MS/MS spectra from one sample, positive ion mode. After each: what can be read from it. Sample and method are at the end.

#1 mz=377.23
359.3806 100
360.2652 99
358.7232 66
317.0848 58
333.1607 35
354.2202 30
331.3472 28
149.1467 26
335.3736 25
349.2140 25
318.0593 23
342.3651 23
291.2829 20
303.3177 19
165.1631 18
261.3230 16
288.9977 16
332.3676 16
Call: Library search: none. No formula scored well. Small ions: 165.1631 C12H21+. RT 0.7 min.

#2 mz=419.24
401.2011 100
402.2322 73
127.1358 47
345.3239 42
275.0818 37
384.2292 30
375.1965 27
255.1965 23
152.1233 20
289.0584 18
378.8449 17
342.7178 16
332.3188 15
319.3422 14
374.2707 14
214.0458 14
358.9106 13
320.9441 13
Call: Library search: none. No formula scored well. RT 1.7 min.

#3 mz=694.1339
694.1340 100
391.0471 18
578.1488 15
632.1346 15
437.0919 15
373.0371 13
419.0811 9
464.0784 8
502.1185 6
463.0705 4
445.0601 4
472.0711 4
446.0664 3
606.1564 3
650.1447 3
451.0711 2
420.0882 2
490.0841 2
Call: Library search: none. No formula scored well. RT 2.9 min.

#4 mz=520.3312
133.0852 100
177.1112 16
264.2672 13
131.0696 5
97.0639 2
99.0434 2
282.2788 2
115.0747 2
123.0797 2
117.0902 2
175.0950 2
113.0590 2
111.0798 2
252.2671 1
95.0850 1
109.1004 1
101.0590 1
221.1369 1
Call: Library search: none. No formula scored well. Small ions: 133.0852 C6H13O3+. Possible markers: 133.0852 (polyethylene glycol unit). RT 3.3 min.

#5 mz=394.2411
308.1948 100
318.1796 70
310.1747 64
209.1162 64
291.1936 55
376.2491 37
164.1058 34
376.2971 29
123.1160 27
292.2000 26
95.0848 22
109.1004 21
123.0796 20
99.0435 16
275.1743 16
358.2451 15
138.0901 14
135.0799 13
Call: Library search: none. No formula scored well. Small ions: 135.0799 C9H11O+, 123.1160 C9H15+, 109.1004 C8H13+, 99.0435 C5H7O2+, 95.0848 C7H11+. RT 3.3 min.

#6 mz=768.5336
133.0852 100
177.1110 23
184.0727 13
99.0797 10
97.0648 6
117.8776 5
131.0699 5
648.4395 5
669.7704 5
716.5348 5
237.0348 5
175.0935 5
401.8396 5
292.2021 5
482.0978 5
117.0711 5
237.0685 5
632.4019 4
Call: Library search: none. No formula scored well. Small ions: 133.0852 C6H13O3+, 131.0699 C6H11O3+, 97.0648 C6H9O+. Possible markers: 133.0852 (polyethylene glycol unit). RT 3.5 min.

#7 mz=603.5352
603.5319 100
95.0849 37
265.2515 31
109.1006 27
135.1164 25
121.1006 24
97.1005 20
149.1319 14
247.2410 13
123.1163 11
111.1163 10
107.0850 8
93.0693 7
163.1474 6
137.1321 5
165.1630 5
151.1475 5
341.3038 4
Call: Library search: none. No formula scored well. Small ions: 165.1630 C12H21+, 163.1474 C12H19+, 151.1475 C11H19+, 149.1319 C11H17+, 137.1321 C10H17+, 135.1164 C10H15+, 123.1163 C9H15+, 121.1006 C9H13+, 111.1163 C8H15+, 109.1006 C8H13+, 107.0850 C8H11+, 97.1005 C7H13+, 95.0849 C7H11+, 93.0693 C7H9+. RT 3.6 min.

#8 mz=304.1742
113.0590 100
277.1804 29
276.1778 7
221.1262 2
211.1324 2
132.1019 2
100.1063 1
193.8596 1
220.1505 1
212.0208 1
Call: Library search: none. No formula scored well. Small ions: 113.0590 C6H9O2+. RT 3.7 min.

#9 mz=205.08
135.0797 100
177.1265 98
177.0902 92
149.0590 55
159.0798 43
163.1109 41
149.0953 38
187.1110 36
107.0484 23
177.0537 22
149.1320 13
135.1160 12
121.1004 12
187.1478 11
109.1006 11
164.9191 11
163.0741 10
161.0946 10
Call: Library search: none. No formula scored well. RT 3.8 min.

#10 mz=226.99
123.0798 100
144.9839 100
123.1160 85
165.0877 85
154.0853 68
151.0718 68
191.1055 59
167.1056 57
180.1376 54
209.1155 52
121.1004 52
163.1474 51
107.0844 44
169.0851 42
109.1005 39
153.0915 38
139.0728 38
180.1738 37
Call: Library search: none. No formula scored well. RT 4.0 min.

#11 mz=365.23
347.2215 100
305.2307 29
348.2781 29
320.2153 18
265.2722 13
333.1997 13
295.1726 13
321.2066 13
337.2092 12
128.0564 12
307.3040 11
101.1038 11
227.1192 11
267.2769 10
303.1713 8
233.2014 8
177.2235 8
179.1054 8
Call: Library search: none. No formula scored well. RT 4.3 min.

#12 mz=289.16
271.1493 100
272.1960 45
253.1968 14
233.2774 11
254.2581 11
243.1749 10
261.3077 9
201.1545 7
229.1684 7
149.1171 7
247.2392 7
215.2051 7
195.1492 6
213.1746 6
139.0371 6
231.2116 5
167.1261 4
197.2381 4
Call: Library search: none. No formula scored well. RT 4.9 min.

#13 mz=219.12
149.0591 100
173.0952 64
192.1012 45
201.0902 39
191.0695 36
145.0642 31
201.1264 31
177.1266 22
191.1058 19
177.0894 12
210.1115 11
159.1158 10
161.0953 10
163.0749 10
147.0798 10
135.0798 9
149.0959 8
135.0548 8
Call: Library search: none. No formula scored well. Small ions: 159.1158 C12H15+. RT 5.1 min.

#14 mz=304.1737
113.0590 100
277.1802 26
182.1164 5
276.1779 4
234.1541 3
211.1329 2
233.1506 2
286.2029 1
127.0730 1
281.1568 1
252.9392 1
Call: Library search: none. No formula scored well. Small ions: 113.0590 C6H9O2+. RT 5.8 min.

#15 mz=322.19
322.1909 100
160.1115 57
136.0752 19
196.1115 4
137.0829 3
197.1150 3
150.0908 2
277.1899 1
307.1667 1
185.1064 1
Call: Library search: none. No formula scored well. Small ions: 160.1115 C11H14N+, 136.0752 C8H10NO+. Possible markers: 136.0752 (tyrosine immonium). RT 6.3 min.

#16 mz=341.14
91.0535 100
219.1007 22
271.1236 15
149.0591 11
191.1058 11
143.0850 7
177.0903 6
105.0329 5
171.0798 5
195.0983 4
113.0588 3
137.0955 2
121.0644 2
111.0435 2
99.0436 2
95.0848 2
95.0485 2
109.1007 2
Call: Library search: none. No formula scored well. Small ions: 143.0850 C11H11+, 91.0535 C7H7+. Possible markers: 91.0535 (benzyl or tropylium). RT 6.5 min.

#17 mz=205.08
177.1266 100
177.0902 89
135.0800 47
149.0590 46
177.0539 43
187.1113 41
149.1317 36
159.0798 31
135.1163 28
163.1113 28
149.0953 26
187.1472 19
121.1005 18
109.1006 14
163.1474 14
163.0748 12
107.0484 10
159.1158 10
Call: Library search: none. No formula scored well. RT 7.0 min.

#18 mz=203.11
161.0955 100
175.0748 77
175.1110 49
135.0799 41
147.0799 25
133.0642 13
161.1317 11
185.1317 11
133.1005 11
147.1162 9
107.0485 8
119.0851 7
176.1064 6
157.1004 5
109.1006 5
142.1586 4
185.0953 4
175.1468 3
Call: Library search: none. No formula scored well. RT 7.0 min.

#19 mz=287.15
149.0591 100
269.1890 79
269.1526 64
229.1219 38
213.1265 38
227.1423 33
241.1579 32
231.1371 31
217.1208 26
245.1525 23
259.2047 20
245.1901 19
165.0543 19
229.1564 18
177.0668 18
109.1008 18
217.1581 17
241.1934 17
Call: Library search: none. No formula scored well. Small ions: 109.1008 C8H13+. RT 7.1 min.

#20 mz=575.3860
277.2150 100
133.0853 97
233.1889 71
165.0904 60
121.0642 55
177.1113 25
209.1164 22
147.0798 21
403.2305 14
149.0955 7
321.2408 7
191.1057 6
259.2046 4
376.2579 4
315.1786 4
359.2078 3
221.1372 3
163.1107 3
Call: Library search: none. No formula scored well. Small ions: 149.0955 C10H13O+, 133.0853 C6H13O3+, 121.0642 C8H9O+. Possible markers: 133.0853 (polyethylene glycol unit). RT 7.3 min.

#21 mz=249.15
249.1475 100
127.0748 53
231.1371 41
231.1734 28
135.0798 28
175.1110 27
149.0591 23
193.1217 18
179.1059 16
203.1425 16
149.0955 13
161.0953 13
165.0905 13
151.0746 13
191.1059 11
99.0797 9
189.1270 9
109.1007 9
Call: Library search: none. No formula scored well. Small ions: 165.0905 C10H13O2+, 127.0748 C7H11O2+, 109.1007 C8H13+, 99.0797 C6H11O+. RT 7.8 min.

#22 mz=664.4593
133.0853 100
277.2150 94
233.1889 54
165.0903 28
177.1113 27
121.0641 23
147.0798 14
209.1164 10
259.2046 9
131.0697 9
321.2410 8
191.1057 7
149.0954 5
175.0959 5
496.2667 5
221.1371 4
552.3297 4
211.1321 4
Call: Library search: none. No formula scored well. Small ions: 149.0954 C10H13O+, 133.0853 C6H13O3+, 131.0697 C6H11O3+, 121.0641 C8H9O+. Possible markers: 133.0853 (polyethylene glycol unit). RT 8.2 min.

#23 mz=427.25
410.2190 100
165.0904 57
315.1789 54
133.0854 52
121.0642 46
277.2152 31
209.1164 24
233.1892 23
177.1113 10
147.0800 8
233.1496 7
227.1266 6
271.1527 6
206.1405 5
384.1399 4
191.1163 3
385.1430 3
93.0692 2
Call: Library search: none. No formula scored well. Small ions: 133.0854 C6H13O3+, 121.0642 C8H9O+. Possible markers: 133.0854 (polyethylene glycol unit). RT 9.1 min.

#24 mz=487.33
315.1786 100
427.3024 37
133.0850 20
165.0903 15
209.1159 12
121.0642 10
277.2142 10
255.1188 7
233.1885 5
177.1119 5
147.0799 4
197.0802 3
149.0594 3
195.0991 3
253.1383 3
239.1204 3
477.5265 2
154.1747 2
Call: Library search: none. No formula scored well. Small ions: 133.0850 C6H13O3+, 121.0642 C8H9O+. Possible markers: 133.0850 (polyethylene glycol unit). RT 9.4 min.

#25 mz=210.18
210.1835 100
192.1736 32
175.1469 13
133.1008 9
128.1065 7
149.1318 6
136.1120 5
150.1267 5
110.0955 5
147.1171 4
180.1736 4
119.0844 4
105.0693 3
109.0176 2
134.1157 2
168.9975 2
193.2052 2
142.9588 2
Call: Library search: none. No formula scored well. RT 9.8 min.

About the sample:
Organism: Homo sapiens
Instrument: LTQ Orbitrap Velos
Run details: material: primary human microvascular endothelial cells; method: lipidomics, positive mode, HSS T3 column, LTQ Orbitrap Velos; time: 0 h; treatment: mock infection; extract: MPLEx chloroform phase (lipids)
Title: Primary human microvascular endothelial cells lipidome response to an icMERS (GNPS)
Tags: omics, lipidomics, MERS-CoV
Repository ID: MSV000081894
